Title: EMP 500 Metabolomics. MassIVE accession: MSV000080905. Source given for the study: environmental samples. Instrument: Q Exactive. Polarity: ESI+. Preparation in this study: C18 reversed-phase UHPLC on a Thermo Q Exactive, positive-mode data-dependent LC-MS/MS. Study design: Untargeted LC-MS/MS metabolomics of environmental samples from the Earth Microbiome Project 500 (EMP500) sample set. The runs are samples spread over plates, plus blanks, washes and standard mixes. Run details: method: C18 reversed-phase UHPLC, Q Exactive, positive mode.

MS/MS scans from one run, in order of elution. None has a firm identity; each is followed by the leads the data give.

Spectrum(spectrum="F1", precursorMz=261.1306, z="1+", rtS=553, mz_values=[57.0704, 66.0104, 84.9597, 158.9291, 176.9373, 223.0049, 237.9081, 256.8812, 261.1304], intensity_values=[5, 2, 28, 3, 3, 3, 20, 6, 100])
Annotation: The ion is C10H22NaO6+. Another ion of the same compound would help confirm this.

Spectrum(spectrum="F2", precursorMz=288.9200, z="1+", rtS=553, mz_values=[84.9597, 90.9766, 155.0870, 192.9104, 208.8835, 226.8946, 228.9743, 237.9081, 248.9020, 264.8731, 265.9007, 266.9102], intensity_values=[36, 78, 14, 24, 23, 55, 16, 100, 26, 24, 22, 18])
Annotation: Reads as inorganic or metal-containing ion.

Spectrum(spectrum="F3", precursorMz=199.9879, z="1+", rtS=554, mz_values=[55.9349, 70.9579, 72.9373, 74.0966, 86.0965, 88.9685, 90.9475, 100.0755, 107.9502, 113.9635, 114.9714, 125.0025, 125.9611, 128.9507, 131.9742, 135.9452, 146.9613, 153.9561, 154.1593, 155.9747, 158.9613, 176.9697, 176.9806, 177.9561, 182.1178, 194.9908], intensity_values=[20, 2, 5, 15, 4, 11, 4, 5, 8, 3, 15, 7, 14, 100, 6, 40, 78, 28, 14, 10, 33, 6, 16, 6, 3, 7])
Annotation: Reads as inorganic or metal-containing ion.

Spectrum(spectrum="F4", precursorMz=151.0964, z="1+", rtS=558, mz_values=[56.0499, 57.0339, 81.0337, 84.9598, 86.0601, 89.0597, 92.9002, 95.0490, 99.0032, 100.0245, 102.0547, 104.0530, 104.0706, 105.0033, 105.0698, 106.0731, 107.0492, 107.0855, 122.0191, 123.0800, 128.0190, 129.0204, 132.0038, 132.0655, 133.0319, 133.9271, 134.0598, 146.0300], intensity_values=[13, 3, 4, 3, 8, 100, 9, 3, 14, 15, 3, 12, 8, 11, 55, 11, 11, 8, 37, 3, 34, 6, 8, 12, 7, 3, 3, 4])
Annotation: Tentatively Triethylene glycol, OCCOCCOCCO or a related isomer (C6H14O4, [M+H]+). Some main peaks are unassigned, so the spectrum may be mixed.

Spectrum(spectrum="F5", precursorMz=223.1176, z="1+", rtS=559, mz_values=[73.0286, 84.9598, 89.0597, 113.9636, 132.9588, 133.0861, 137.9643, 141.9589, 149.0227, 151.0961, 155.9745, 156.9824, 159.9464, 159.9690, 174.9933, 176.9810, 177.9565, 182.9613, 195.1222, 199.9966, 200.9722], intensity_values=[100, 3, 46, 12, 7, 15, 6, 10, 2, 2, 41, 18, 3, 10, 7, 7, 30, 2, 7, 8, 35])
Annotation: Main product ions: 89.0597 C4H9O2+, 73.0286 C3H5O2+. Tentatively 2-[2-[2-(2-hydroxyethoxy)ethoxy]ethoxy]ethyl formate, O=COCCOCCOCCOCCO or a related isomer (C9H18O6, [M+H]+).
Structure candidates for C9H18O6 [M+H]+, most likely first: 2-[2-[2-(2-hydroxyethoxy)ethoxy]ethoxy]ethyl formate, O=COCCOCCOCCOCCO (0.45); not listed (0.55)

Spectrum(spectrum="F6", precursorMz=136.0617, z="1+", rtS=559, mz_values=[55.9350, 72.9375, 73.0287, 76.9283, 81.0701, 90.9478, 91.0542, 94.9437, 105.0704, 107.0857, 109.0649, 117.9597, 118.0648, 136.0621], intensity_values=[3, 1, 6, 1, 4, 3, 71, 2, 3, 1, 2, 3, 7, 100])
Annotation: Best ion formula, uncertain: C5H6N5+.

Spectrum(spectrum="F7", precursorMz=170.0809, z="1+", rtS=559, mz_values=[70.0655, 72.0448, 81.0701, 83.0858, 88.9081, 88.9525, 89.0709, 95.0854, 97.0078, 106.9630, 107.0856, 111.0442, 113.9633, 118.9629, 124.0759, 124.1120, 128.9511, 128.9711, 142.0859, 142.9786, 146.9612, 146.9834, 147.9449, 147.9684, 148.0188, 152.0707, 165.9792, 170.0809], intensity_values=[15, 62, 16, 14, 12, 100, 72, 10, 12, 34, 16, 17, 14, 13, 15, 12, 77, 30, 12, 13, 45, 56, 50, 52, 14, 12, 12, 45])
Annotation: Losses from the precursor: H2O to 152.0707, CO to 142.0859, CH2O2 to 124.0759. Best ion formula, uncertain: C8H12NO3+. Some main peaks are unassigned, so the spectrum may be mixed.

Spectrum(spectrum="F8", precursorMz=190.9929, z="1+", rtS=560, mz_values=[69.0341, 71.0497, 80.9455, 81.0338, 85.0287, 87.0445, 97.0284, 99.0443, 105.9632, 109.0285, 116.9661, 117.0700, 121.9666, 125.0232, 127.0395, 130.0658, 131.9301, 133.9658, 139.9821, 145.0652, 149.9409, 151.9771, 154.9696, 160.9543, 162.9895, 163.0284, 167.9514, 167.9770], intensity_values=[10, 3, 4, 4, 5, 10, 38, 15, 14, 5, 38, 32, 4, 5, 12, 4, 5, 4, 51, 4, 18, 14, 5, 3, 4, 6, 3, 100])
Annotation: Reads as inorganic or metal-containing ion. A better scan would help confirm this.
